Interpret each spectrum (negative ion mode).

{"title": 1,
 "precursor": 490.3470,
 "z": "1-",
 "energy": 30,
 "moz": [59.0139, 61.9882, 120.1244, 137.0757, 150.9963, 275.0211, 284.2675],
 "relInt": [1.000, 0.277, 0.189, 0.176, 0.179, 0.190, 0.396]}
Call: Tentative composition C26H49O8-. The selected precursor is its M+1 isotope peak. Retention time: 300 s.

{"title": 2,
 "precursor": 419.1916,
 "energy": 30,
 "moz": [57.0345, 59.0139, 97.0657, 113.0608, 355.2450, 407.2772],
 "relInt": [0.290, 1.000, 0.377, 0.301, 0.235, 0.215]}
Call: Tentative composition C19H31O10-. A better scan would help confirm this. The spectrum may be mixed. Retention time: 266 s.
Fragment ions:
  57.0345: C3H5O-
  59.0139: C2H3O2-
  97.0657: C6H9O-
  113.0608: C6H9O2-

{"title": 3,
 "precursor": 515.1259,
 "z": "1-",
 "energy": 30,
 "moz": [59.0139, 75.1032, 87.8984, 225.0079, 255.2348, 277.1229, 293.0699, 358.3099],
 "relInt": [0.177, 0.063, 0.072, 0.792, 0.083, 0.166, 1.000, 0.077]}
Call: Tentative formulas, best first: C19H31O12S2- (score 0.13, explains 71%). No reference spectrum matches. Retention time: 279 s.

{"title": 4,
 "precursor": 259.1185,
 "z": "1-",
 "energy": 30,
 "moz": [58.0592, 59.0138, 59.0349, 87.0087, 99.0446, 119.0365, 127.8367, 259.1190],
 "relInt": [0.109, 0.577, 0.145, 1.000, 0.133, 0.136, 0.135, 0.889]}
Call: Likely formula C11H18O4 ([M+HCOO]-, ion C12H19O6-). Retention time: 250 s.
Fragment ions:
  59.0138: C2H3O2-
  87.0087: C3H3O3-
  99.0446: C5H7O2-
  259.1190: C12H19O6- (precursor)

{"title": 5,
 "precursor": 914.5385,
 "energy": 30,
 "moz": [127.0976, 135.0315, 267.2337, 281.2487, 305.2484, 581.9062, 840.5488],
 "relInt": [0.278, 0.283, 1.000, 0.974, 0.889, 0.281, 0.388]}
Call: Tentative composition C47H81NO14P-. This ion alone may not settle the call. Retention time: 267 s.
Fragment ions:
  267.2337: C17H31O2-
  281.2487: C18H33O2-
  305.2484: C20H33O2-

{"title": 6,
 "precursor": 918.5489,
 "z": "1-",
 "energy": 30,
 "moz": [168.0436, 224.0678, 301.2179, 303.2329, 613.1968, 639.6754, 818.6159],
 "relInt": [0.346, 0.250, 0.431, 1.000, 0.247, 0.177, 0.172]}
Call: Tentative composition C50H81NO12P-. Retention time: 313 s.
Possible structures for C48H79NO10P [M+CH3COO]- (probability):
  CCCCCC=CCC=CCC=CCC=CCCCC(=O)OC(COC(=O)CCCC=CCC1C=CC(=O)C1C=CC(O)CCCCC)COP(=O)(O)OCC[N+](C)(C)C, p=12%
  CCC=CCC=CCC=CCC=CCCCCCCC(=O)OCC(COP(=O)(O)OCC[N+](C)(C)C)OC(=O)CCCC=CCC1C=CC(=O)C1C=CC(O)CCCCC, p=10%
  none of these, p=78%
Fragment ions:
  168.0436: C4H11NO4P-
  301.2179: C20H29O2-
  303.2329: C20H31O2-

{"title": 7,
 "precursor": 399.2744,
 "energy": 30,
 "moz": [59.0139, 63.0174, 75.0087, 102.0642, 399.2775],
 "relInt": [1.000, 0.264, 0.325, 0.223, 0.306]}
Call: Tentative composition C22H39O6-. The spectrum may be mixed. Retention time: 296 s.
Fragment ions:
  59.0139: C2H3O2-
  75.0087: C2H3O3-
  399.2775: C22H39O6- (precursor)

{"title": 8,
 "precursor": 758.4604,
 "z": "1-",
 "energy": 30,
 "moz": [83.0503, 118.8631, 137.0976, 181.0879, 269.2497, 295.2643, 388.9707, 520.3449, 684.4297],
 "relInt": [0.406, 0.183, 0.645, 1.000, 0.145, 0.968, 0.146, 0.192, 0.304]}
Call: No confident formula. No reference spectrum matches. Retention time: 250 s.

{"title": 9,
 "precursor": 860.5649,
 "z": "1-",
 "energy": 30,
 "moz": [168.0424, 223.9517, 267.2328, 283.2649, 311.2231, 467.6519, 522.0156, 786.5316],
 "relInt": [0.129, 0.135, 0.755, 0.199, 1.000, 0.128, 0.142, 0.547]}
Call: Tentative composition C45H83NO12P-. Retention time: 284 s.
Fragment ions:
  168.0424: C4H11NO4P-
  267.2328: C17H31O2-
  283.2649: C18H35O2-
  311.2231: C18H31O4-

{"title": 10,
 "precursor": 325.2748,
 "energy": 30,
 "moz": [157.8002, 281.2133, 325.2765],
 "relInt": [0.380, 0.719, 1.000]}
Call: Composition C20H37O3-; not identified further. A better scan would help confirm this. The spectrum may be mixed. Retention time: 316 s.

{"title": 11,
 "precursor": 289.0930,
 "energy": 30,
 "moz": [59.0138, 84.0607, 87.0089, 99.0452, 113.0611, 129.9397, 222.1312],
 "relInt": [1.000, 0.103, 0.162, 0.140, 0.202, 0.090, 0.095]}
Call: Tentative composition C12H17O8-. This ion alone may not settle the call. The spectrum may be mixed. Retention time: 295 s.
Fragment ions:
  59.0138: C2H3O2-
  87.0089: C3H3O3-
  99.0452: C5H7O2-
  113.0611: C6H9O2-

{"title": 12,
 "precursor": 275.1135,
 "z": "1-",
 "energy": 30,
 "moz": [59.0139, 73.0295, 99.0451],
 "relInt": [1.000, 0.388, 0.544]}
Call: Tentative composition C12H19O7-. The spectrum may be mixed. Retention time: 263 s.
Fragment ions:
  59.0139: C2H3O2-
  73.0295: C3H5O2-
  99.0451: C5H7O2-

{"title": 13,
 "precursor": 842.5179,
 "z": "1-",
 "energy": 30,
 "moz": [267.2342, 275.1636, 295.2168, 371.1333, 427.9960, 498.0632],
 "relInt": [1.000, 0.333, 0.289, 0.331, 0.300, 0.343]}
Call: Tentative composition C44H77NO12P-. This ion alone may not settle the call. Retention time: 273 s.

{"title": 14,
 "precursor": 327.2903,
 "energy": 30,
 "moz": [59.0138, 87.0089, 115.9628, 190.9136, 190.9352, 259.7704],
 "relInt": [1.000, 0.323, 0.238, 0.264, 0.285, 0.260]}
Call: Tentative composition C20H39O3-. A better scan would help confirm this. The spectrum may be mixed. Retention time: 241 s.
Fragment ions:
  59.0138: C2H3O2-
  87.0089: C3H3O3-

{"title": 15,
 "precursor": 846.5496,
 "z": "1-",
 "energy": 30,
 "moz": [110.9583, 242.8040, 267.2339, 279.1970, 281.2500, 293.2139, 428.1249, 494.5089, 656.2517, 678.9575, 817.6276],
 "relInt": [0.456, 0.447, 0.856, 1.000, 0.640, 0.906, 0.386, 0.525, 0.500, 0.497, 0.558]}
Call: Tentative composition C44H81NO12P-. Retention time: 315 s.

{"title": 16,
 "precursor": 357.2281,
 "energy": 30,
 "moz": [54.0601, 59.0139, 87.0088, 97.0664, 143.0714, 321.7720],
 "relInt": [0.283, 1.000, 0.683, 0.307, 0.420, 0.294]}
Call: Tentative composition C19H33O6-. The spectrum may be mixed. Retention time: 273 s.
Fragment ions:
  59.0139: C2H3O2-
  87.0088: C3H3O3-
  97.0664: C6H9O-
  143.0714: C7H11O3-

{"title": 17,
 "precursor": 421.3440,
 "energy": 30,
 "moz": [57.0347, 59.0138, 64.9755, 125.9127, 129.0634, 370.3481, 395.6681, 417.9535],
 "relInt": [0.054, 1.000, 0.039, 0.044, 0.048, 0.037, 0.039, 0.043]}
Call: No confident formula. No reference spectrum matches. Retention time: 261 s.

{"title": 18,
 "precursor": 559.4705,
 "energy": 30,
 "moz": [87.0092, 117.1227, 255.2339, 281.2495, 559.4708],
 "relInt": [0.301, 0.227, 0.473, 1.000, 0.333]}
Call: Tentatively FAHFA 34:0, CCCCCCCCCCCCCCCC(=O)OC(CCCCCCCCC)CCCCCCCC(=O)O or a related isomer (C34H66O4, [M+Na-2H]-). This ion alone may not settle the call. The spectrum may be mixed. Retention time: 299 s.
Fragment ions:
  87.0092: C3H3O3-
  255.2339: C16H31O2-
  281.2495: C18H33O2-
  559.4708: C34H64NaO4- (precursor)

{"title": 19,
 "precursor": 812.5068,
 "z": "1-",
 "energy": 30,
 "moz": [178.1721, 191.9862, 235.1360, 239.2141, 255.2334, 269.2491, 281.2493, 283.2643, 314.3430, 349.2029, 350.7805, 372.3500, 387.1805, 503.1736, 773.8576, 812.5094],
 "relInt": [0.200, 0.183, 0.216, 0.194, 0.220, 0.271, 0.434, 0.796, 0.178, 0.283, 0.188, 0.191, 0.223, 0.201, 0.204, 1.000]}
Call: Tentative composition C43H75NO11P-. A better scan would help confirm this. Retention time: 293 s.
Fragment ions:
  235.1360: C17H17N-•
  255.2334: C16H31O2-
  269.2491: C17H33O2-
  281.2493: C18H33O2-
  283.2643: C18H35O2-
  314.3430: C20H44NO-
  349.2029: C20H29O5-
  387.1805: C22H27O6-
  812.5094: C43H75NO11P- (precursor)

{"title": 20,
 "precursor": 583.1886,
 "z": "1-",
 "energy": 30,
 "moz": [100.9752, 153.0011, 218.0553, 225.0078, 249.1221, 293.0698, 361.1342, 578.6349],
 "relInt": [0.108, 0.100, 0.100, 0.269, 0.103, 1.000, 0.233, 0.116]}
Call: Tentative formulas, best first: C31H30F3N2O4S- (score 0.44, explains 91%). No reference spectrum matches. The spectrum may be mixed. Retention time: 248 s.

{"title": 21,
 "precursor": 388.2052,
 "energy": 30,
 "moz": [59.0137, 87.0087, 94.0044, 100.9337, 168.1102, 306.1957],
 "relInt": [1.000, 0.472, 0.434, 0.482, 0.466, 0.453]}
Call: Composition C19H31O8-; not identified further. The selected precursor is its M+1 isotope peak. Retention time: 294 s.

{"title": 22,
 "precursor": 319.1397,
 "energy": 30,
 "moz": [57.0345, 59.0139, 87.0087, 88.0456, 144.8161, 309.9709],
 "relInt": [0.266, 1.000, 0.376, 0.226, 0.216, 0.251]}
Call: Tentative composition C14H23O8-. This ion alone may not settle the call. Retention time: 301 s.
Fragment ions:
  57.0345: C3H5O-
  59.0139: C2H3O2-
  87.0087: C3H3O3-

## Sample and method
Organism: Caenorhabditis elegans
MS platform: Thermo Orbitrap ID-X Tribrid
Study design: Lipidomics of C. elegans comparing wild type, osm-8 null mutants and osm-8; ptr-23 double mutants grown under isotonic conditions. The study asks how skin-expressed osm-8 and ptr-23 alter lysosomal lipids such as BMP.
This injection: material: whole worms (day 1 adults); time: day 1 adult; method: negative mode lipidomics, C18; genotype: osm-8(dr170) ptr-23(dr180) double mutant; medium: NGM plates with OP50, 51 mM NaCl
Study: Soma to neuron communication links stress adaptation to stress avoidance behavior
